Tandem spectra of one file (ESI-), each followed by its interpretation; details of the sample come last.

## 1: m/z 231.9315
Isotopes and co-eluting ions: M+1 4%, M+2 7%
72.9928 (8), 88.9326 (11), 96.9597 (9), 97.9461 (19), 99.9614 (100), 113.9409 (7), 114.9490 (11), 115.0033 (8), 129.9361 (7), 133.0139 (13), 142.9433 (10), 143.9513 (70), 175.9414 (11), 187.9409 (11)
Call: Likely inorganic or metal-containing ion. Confidence 0.80. RT = 0.9 min CE 35.

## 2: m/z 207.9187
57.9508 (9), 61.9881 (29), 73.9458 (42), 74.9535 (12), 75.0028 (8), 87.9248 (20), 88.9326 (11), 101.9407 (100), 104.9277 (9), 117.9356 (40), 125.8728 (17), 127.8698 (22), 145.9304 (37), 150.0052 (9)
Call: Likely inorganic or metal-containing ion. Confidence 0.80. The spectrum may be mixed. RT = 0.6 min CE 35.

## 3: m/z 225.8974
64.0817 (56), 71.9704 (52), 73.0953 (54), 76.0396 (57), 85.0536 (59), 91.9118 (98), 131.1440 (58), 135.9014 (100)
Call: Likely inorganic or metal-containing ion. A better scan would help confirm this. Confidence 0.78. RT = 0.6 min CE 35.

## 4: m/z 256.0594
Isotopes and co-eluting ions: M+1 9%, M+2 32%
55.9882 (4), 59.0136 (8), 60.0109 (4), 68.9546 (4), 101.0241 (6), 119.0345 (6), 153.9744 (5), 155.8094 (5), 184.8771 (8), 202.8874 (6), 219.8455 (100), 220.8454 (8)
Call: Tentative composition C8H15ClNO6-. Some main peaks are unassigned, so the spectrum may be mixed. RT = 0.8 min CE 35.

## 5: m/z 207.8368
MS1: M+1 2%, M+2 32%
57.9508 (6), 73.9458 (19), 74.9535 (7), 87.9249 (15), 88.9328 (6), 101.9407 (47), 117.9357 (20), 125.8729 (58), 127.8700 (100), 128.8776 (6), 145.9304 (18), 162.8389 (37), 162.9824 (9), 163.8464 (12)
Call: Likely inorganic or metal-containing ion. Confidence 0.80. RT = 0.9 min CE 35.

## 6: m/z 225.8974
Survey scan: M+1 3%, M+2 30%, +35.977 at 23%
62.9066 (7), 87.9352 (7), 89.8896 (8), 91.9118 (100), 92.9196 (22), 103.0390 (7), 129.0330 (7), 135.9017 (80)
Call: Likely inorganic or metal-containing ion. Confidence 0.80. RT = 0.9 min CE 35.

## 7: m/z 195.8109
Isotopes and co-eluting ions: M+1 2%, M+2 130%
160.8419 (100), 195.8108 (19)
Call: Likely inorganic or metal-containing ion. A better scan would help confirm this. Confidence 0.78. RT = 0.9 min CE 35.

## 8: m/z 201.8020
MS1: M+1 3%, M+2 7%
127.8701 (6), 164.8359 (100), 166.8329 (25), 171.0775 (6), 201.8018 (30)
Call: Likely inorganic or metal-containing ion. A better scan would help confirm this. Confidence 0.78. RT = 0.8 min CE 35.

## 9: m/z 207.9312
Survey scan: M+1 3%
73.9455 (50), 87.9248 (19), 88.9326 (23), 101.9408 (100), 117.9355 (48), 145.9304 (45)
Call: Likely inorganic or metal-containing ion. Confidence 0.80. RT = 0.6 min CE 35.

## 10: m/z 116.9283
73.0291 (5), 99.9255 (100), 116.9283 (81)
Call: Likely inorganic or metal-containing ion. Confidence 0.65. RT = 0.8 min CE 35.

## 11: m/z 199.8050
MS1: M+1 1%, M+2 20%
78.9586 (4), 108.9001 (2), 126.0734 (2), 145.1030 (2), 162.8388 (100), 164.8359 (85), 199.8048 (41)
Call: Likely inorganic or metal-containing ion. Confidence 0.80. RT = 0.9 min CE 35.

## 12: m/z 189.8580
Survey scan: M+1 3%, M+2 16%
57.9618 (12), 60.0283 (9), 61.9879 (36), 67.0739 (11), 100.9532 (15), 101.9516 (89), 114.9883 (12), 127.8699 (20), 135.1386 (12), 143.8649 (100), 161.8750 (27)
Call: Likely inorganic or metal-containing ion. Confidence 0.80. RT = 0.5 min CE 35.

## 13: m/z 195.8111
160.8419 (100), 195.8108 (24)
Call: Likely inorganic or metal-containing ion. Confidence 0.80. RT = 0.8 min CE 35.

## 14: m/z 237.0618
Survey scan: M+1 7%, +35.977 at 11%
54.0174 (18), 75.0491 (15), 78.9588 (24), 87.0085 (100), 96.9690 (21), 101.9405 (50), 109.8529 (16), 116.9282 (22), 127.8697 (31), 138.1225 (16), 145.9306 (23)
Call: Tentative composition C8H13O8-. Some main peaks are unassigned, so the spectrum may be mixed. RT = 0.8 min CE 35.

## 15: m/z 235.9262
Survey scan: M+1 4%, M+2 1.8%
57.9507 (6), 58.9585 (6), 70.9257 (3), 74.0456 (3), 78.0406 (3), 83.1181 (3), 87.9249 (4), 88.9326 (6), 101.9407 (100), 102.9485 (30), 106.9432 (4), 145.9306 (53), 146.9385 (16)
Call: Likely inorganic or metal-containing ion. Confidence 0.80. RT = 0.6 min CE 35.

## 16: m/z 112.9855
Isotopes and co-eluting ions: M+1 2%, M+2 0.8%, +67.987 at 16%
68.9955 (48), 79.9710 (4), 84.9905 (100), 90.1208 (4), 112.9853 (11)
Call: Tentative composition C2F3O2-. Confidence 0.52. RT = 0.6 min CE 35.
Peak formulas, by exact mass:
- m/z 68.9955 CF3-
- m/z 84.9905 CF3O-
- m/z 112.9853 precursor
Candidates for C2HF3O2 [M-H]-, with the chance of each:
- Trifluoroacetic acid, O=C(O)C(F)(F)F 0.33
- none of these 0.67

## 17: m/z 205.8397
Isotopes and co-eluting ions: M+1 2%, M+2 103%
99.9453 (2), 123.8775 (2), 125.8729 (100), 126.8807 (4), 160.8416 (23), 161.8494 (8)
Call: Likely inorganic or metal-containing ion. Confidence 0.80. RT = 0.9 min CE 35.

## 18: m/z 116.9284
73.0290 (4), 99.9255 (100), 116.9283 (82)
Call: Likely inorganic or metal-containing ion. Confidence 0.65. RT = 0.9 min CE 35.

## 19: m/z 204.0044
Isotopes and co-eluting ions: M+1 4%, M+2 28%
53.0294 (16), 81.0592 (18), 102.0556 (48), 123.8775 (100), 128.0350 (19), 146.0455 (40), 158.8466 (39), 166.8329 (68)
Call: Likely inorganic or metal-containing ion. Confidence 0.80. RT = 0.8 min CE 35.

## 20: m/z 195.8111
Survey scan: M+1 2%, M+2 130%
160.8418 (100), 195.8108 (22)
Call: Likely inorganic or metal-containing ion. A better scan would help confirm this. Confidence 0.69. RT = 0.8 min CE 35.

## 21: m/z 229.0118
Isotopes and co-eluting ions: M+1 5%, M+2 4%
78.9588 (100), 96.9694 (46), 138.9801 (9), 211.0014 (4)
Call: Tentatively Ribose-5-phosphate, O=CC(O)C(O)C(O)COP(=O)(O)O (C5H11O8P, [M-H]-). Confidence 0.59. RT = 0.8 min CE 35.
Peak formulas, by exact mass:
- m/z 78.9588 O3P-
- m/z 96.9694 H2O4P-
- m/z 138.9801 C2H4O5P-
- m/z 211.0014 C5H8O7P-
Candidates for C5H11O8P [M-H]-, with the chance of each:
- Ribose-5-phosphate, O=CC(O)C(O)C(O)COP(=O)(O)O 0.59
- Ribose 5-phosphate, O=P(O)(O)OCC1OC(O)C(O)C1O 0.08
- none of these 0.33

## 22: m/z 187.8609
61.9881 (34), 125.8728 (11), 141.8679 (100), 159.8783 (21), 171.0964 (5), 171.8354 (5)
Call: Likely inorganic or metal-containing ion. Confidence 0.80. RT = 0.5 min CE 35.

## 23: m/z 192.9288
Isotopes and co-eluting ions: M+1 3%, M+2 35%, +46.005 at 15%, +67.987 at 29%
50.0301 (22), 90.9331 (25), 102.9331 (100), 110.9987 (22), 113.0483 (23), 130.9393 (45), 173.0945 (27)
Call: Likely inorganic or metal-containing ion. Confidence 0.80. RT = 0.6 min CE 35.

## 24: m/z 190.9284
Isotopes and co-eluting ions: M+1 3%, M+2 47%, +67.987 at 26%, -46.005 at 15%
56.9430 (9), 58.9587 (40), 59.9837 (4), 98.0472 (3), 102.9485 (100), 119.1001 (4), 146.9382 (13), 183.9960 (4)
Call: Likely inorganic or metal-containing ion. Confidence 0.80. RT = 0.6 min CE 35.

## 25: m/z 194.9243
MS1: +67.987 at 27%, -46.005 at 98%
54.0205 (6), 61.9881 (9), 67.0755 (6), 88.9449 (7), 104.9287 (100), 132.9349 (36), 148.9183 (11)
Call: Likely inorganic or metal-containing ion. Confidence 0.80. RT = 0.5 min CE 35.

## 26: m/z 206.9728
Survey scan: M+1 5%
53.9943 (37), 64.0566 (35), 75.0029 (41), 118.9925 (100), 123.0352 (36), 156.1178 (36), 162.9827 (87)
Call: Likely inorganic or metal-containing ion. A better scan would help confirm this. Confidence 0.78. RT = 0.6 min CE 35.

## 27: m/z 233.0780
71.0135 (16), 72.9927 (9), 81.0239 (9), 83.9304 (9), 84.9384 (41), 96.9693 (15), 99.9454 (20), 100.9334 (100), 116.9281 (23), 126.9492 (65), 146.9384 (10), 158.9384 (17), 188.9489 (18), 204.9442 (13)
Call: Likely inorganic or metal-containing ion. Confidence 0.80. The spectrum may be mixed. RT = 0.9 min CE 35.

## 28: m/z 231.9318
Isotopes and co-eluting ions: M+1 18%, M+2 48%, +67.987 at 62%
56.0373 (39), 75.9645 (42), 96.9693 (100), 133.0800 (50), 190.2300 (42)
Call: Likely inorganic or metal-containing ion. A better scan would help confirm this. Confidence 0.78. RT = 0.6 min CE 35.

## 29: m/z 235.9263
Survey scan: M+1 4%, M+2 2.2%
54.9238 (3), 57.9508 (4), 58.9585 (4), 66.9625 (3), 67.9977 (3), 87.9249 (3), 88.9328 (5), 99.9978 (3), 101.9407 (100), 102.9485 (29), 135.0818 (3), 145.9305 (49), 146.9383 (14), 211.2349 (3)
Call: Likely inorganic or metal-containing ion. Confidence 0.80. RT = 0.9 min CE 35.

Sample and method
Source: Vibrio cholerae
Mass spectrometer: Thermo Fusion Orbitrap
Strain: N16961 background
Material: bacterial cells
Method: rp neg
Dataset: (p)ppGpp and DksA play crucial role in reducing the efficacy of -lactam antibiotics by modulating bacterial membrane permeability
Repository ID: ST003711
